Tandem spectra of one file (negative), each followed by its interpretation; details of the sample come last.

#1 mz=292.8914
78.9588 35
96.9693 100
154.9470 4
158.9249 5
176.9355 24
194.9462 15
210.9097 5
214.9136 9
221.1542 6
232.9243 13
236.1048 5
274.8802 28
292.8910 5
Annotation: Reads as inorganic or metal-containing ion. Retention time: 8.7 min. Energy setting: 35.

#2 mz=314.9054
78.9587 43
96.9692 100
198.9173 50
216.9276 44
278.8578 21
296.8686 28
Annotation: Reads as inorganic or metal-containing ion. Retention time: 8.7 min. Energy setting: 35.

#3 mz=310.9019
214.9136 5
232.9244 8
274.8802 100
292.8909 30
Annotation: Reads as inorganic or metal-containing ion. Retention time: 8.7 min. Energy setting: 35.

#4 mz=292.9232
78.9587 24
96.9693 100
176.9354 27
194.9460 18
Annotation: Reads as inorganic or metal-containing ion. Retention time: 8.7 min. Energy setting: 35.

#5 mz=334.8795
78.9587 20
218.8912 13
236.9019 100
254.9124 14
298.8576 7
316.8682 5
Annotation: Reads as inorganic or metal-containing ion. Retention time: 8.7 min. Energy setting: 35.

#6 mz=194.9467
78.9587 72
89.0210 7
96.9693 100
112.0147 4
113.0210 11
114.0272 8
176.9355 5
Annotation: Reads as inorganic or metal-containing ion. Retention time: 8.7 min. Energy setting: 35.

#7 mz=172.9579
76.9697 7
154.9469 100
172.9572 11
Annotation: Reads as inorganic or metal-containing ion. Retention time: 8.7 min. Energy setting: 35.

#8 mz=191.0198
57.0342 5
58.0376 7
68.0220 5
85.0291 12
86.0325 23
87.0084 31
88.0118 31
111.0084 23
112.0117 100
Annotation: Composition C6H7O7-; not identified further. Much of the strong signal is not assigned to this ion. Retention time: 8.7 min. Energy setting: 35.

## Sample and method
Organism: Homo sapiens
Mass spectrometer: Thermo Orbitrap Fusion Lumos Tribrid
Method: HILIC negative mode
Material: pre-infusion CD19 CAR-T cells
Clinical group: leukemia
Sample: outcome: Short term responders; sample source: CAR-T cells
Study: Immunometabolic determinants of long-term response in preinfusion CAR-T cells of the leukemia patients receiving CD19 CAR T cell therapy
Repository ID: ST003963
